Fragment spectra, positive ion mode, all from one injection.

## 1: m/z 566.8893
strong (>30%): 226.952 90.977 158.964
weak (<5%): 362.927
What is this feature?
Likely inorganic or metal-containing ion. (p = 0.80). RT 1.0 min.

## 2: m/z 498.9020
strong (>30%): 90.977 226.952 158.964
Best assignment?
Reads as salt cluster ion (C7H3O10F6Na6+). (p = 0.96). RT 1.0 min.

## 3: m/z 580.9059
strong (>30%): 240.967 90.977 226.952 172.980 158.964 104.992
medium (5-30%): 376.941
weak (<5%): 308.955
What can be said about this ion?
Likely inorganic or metal-containing ion. (p = 0.80). RT 1.0 min.

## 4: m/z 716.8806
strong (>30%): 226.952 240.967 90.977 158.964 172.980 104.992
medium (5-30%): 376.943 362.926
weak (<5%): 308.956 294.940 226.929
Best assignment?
Reads as salt cluster ion (C11H12O20Na11+). (p = 0.76). RT 1.0 min.

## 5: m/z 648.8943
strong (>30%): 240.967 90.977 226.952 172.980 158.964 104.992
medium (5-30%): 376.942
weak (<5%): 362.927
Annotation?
Likely inorganic or metal-containing ion. (p = 0.80). RT 1.0 min.

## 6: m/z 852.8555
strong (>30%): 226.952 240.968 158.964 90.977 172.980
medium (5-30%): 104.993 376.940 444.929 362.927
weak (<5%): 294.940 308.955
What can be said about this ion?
Reads as salt cluster ion (C13H14O24Na13+). (p = 0.70). RT 1.0 min.

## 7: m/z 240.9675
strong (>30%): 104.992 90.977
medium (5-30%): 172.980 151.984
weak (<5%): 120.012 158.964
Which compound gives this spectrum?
Reads as salt cluster ion (C4H3O4F3Na3+). (p = 0.97). RT 1.0 min.

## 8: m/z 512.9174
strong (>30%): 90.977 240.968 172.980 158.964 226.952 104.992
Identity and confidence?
Likely inorganic or metal-containing ion. (p = 0.80). RT 1.0 min.

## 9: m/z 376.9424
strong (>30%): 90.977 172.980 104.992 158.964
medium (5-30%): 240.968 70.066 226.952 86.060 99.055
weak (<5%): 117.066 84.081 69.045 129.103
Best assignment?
Reads as salt cluster ion (C6H3O6F6Na4+). (p = 0.94). RT 1.0 min.

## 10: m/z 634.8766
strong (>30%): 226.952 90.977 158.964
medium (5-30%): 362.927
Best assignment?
Likely inorganic or metal-containing ion. (p = 0.80). RT 1.0 min.

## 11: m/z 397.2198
strong (>30%): 110.071 [C5H8N3+] 223.156 [C11H19N4O+ (loss of C6H10N2O4)] 251.151 [C12H19N4O2+ (loss of C5H10N2O3)]
medium (5-30%): 178.134 [C10H16N3+] 397.220 [C17H29N6O5+ precursor] 147.077 [C5H11N2O3+] 86.097 [C5H12N+] 260.161 [C11H22N3O4+ (loss of C6H7N3O)] 138.066 [C6H8N3O+] 130.050 [C5H8NO3+]
weak (<5%): 206.129 [C11H16N3O+ (loss of C6H13N3O4)]
Best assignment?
[M+H]+ of C17H28N6O5; a weak lead is CCC(C)C(NC(=O)C(N)Cc1cnc[nH]1)C(=O)NC(CCC(N)=O)C(=O)O or something close to it. Likely class: Polypeptides. (p = 0.52). RT 1.1 min.
Ranked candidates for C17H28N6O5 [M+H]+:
- CCC(C)C(NC(=O)C(N)Cc1cnc[nH]1)C(=O)NC(CCC(N)=O)C(=O)O: 0.18
- CC(C)CC(NC(=O)C(N)Cc1cnc[nH]1)C(=O)NC(CCC(N)=O)C(=O)O: 0.10
- none of these: 0.72

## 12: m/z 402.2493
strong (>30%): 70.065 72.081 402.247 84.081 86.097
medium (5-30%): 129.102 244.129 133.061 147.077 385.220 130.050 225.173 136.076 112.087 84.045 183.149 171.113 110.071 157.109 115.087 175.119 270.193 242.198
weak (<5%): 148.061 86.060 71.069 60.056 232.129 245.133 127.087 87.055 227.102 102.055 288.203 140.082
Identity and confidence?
Ion formula probably C20H36NO7+. This spectrum alone may not be enough to confirm it. (p = 0.57). RT 1.1 min.

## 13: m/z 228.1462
strong (>30%): 169.097 [C8H13N2O2+ (loss of CH5N3)] 228.146 [C9H18N5O2+ precursor] 129.102 [C6H13N2O+ (loss of C3H5N3O)] 70.065 [C4H8N+ (loss of C5H10N4O2)] 86.097 [C5H12N+ (loss of C4H6N4O2)] 211.144 72.081 [C4H10N+ (loss of C5H8N4O2)]
medium (5-30%): 211.119 [C9H15N4O2+ (loss of NH3)] 84.081 [C5H10N+ (loss of C4H8N4O2)] 84.045 [C4H6NO+ (loss of C5H12N4O)] 141.102 [C7H13N2O+ (loss of C2H5N3O)] 110.071 [C5H8N3+ (loss of C4H10N2O2)] 156.077 [C6H10N3O2+ (loss of C3H8N2)] 183.149 127.087 [C6H11N2O+ (loss of C3H7N3O)] 116.071 [C5H10NO2+ (loss of C4H8N4)] 112.051 [C4H6N3O+ (loss of C5H12N2O)] 168.113 [C8H14N3O+ (loss of CH4N2O)]
weak (<5%): 60.056 98.060 [C5H8NO+ (loss of C4H10N4O)] 111.075 130.050 200.152 115.087 [C5H11N2O+ (loss of C4H7N3O)] 55.055 143.118 69.070
What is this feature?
Ion C9H18N5O2+, likely [M+H]+ of C9H17N5O2; structure open. A better scan would help confirm this. (p = 0.87). RT 1.1 min.
Ranked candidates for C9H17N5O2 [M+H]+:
- CC1NC(=O)C(CCCNC(=N)N)NC1=O (in silico): 0.11
- none of these: 0.89

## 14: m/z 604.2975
strong (>30%): 70.065 [C4H8N+] 72.081 [C4H10N+] 136.076 [C8H10NO+] 169.134 [C9H17N2O+] 227.103 [C10H15N2O4+]
medium (5-30%): 233.129 [C13H17N2O2+] 261.124 [C14H17N2O3+] 116.071 [C5H10NO2+] 197.129 [C10H17N2O2+] 326.171 [C15H24N3O5+] 489.235 [C24H33N4O7+ (loss of C5H9NO2)] 171.077 [C7H11N2O3+] 360.192 [C19H26N3O4+] 229.118 [C10H17N2O4+]
weak (<5%): 86.097 201.123 342.181 244.129 98.060
What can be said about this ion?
[M+H]+ of C29H41N5O9; a weak lead is beta-casochemotide-1, CC(C)C(NC(=O)C1CCCN1C(=O)C(N)Cc1ccc(O)cc1)C(=O)NC(CCC(=O)O)C(=O)N1CCCC1C(=O)O or something close to it. (p = 0.53). RT 1.1 min.
Ranked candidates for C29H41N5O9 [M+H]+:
- beta-casochemotide-1, CC(C)C(NC(=O)C1CCCN1C(=O)C(N)Cc1ccc(O)cc1)C(=O)NC(CCC(=O)O)C(=O)N1CCCC1C(=O)O: 0.45
- none of these: 0.55

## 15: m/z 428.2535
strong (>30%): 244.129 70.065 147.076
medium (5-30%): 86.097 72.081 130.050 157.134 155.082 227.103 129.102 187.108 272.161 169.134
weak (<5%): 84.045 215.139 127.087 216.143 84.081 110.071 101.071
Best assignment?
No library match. No formula scored well. Small ions: 169.134 C9H17N2O+, 157.134 C8H17N2O+, 155.082 C7H11N2O2+, 147.076 C5H11N2O3+, 130.050 C5H8NO3+, 129.102 C6H13N2O+, 86.097 C5H12N+, 72.081 C4H10N+, 70.065 C4H8N+. Commonly read as 86.097 (leucine or isoleucine immonium), 70.065 (proline immonium), though other structures fit. RT 1.1 min.

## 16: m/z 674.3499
strong (>30%): 244.129 [C10H18N3O4+] 70.066 [C4H8N+] 147.076 [C5H11N2O3+]
medium (5-30%): 233.129 [C13H17N2O2+] 227.103 [C10H15N2O4+] 261.124 [C14H17N2O3+] 130.050 [C5H8NO3+] 143.118 [C7H15N2O+]
weak (<5%): 72.081 [C4H10N+] 136.076 504.245 268.166
Annotation?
[M+H]+ of C32H47N7O9; a weak lead is CC(N)C(=O)NC(C(=O)N1CCCC1C(=O)NC(Cc1ccc(O)cc1)C(=O)N1CCCC1C(=O)NC(CCC(N)=O)C(=O)O)C(C)C or something close to it. Likely class: Carboxylic acids and derivatives. (p = 0.52). RT 1.1 min.
Ranked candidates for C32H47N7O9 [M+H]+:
- CC(N)C(=O)NC(C(=O)N1CCCC1C(=O)NC(Cc1ccc(O)cc1)C(=O)N1CCCC1C(=O)NC(CCC(N)=O)C(=O)O)C(C)C: 0.34
- none of these: 0.66

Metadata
Source given for the study: 818|Bacteroides thetaiotaomicron
Instrument: Q Exactive
Preparation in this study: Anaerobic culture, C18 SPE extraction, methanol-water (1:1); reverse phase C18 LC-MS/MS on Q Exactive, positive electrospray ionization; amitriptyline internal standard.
Sample: treatment: Cheese extract; medium: PSB; method: C18 reverse phase, positive mode, Q Exactive; time: 0 h; extract: C18 SPE, methanol-water (1:1)
Dataset: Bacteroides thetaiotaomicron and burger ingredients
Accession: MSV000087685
